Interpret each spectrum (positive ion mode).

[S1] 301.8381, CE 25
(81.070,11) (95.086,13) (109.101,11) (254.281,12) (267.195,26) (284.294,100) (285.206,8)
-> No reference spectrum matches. No formula scored well. Low-mass fragments fit 95.086 C7H11+, 81.070 C6H9+. RT = 11.1 min

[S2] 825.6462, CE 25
(86.097,4) (125.000,2) (184.073,100)(C5H15NO4P+) (185.076,23) (186.077,11) (187.081,1) (825.635,7)
-> Tentative composition C47H90N2O7P+. This ion alone may not settle the call. RT = 11.1 min

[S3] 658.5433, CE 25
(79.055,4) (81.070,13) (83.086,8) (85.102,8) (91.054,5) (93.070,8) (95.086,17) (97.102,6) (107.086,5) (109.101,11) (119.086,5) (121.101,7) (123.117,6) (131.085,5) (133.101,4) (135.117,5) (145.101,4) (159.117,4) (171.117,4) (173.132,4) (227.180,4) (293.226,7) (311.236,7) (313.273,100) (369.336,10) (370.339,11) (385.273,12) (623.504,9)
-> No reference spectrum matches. No formula scored well. Low-mass fragments fit 135.117 C10H15+, 131.085 C10H11+, 123.117 C9H15+, 121.101 C9H13+, 109.101 C8H13+, 107.086 C8H11+, 97.102 C7H13+, 95.086 C7H11+, 93.070 C7H9+, 85.102 C6H13+, 83.086 C6H11+, 81.070 C6H9+. RT = 11.3 min

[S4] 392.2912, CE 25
(84.081,1) (86.097,1) (149.023,2) (150.027,1) (213.854,1) (294.315,78)(C20H40N+) (313.204,2) (321.210,2) (339.220,3) (392.291,100)(C20H43NO4P+ precursor)
-> Tentative composition C20H43NO4P+. Possibly formed in the source. RT = 11.3 min

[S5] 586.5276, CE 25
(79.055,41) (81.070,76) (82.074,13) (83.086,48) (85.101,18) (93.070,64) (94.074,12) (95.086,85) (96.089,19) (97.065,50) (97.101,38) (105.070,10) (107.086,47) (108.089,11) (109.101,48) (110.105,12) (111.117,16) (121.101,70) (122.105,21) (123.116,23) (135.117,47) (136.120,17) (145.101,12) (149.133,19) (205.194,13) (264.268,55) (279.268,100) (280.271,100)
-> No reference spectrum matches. No formula scored well. Low-mass fragments fit 149.133 C11H17+, 145.101 C11H13+, 135.117 C10H15+, 123.116 C9H15+, 121.101 C9H13+, 111.117 C8H15+, 109.101 C8H13+, 107.086 C8H11+, 105.070 C8H9+, 97.101 C7H13+, 97.065 C6H9O+, 95.086 C7H11+, 93.070 C7H9+, 85.101 C6H13+, 83.086 C6H11+, 81.070 C6H9+, 79.055 C6H7+. RT = 11.3 min

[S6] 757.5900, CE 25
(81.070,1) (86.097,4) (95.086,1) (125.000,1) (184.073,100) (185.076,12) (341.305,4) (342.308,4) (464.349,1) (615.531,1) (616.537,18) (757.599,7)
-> Tentative composition C43H83NO7P+. RT = 11.3 min

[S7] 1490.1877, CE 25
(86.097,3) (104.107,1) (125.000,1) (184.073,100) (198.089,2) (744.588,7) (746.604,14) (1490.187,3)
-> Probably PC O-33:0, C41H84NO7P, as [2M+Na]+. This ion alone may not settle the call. RT = 11.3 min

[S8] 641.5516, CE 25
(79.055,9)(C6H7+) (81.070,25)(C6H9+) (83.086,14)(C6H11+) (85.102,12)(C6H13+) (91.055,16)(C7H7+) (93.070,12)(C7H9+) (95.086,34)(C7H11+) (97.101,15)(C7H13+) (105.070,13)(C8H9+) (107.086,8)(C8H11+) (109.101,21)(C8H13+) (111.117,8)(C8H15+) (117.070,7)(C9H9+) (119.086,18)(C9H11+) (121.101,9)(C9H13+) (123.117,12)(C9H15+) (131.085,8)(C10H11+) (133.101,13)(C10H13+) (137.132,6)(C10H17+) (147.117,6)(C11H15+) (203.179,16)(C15H23+) (269.226,7)(C20H29+) (311.236,10) (313.273,12)(C19H37O3+) (353.305,6)(C22H41O3+) (355.320,93)(C22H43O3+) (409.330,6) (641.548,100)(C42H73O4+ precursor)
-> Tentative composition C42H73O4+. RT = 11.4 min

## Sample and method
Species: Homo sapiens
Acquired on: ABI Sciex 6600 TripleTOF
Genotype: wild type
Material: Cultured cells
Strain: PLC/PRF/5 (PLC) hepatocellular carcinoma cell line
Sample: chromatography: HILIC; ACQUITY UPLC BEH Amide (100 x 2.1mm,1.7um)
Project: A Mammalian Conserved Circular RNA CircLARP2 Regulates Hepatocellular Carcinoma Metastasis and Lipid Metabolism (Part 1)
